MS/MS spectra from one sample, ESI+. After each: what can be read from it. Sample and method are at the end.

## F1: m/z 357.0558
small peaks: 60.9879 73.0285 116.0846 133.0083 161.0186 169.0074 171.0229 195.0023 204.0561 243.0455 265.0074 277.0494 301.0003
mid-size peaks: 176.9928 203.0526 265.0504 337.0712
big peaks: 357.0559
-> Neutral losses: C6H12O6 to 176.9928. Fragments with one fitting formula: 73.0285 C3H5O2+. It comes off at 81 s.

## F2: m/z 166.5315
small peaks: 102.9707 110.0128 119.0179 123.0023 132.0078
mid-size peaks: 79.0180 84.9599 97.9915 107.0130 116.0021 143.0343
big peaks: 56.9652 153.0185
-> Not annotated. It comes off at 263 s.

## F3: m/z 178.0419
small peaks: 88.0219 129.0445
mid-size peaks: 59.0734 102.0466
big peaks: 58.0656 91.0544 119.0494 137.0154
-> Best ion formula, uncertain: C10H9ClN+. Another ion of the same compound would help confirm this. It comes off at 405 s.

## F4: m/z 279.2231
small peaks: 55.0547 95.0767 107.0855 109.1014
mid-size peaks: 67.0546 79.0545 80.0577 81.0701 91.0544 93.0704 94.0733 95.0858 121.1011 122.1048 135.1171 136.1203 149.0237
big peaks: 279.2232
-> Composition C18H29O2+; not identified further. Class: Fatty Acyls. What was isolated is the M+2 isotope of that ion. Estimated probability 0.90. It comes off at 1071 s.

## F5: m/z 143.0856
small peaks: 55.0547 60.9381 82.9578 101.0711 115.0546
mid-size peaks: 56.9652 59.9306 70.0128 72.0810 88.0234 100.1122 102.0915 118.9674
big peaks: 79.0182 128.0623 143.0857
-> Composition C11H11+; not identified further. A better scan would help confirm this. It comes off at 1112 s.

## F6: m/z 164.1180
small peaks: 65.0393 [C5H5+ loss of C4H9N3]
mid-size peaks: 65.8878 74.9840 82.0651 [C5H8N+ loss of C4H6N2] 123.0919 [C7H11N2+ loss of C2H3N]
big peaks: 164.1183 [precursor]
-> Composition C9H14N3+; not identified further. A better scan would help confirm this. Estimated probability 0.97. It comes off at 1238 s.

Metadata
Organism or sample type: Camellia sinensis
MS platform: Thermo Q-Exactive Focus
Study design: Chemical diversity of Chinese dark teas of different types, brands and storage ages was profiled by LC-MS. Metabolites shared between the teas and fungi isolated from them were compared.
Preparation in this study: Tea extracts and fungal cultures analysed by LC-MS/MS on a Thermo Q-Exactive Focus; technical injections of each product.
Time: 6 years storage
Material: dark tea leaves
Factory: Yunnan Menghai Tea Factory
Treatment: Pu-erh tea
Data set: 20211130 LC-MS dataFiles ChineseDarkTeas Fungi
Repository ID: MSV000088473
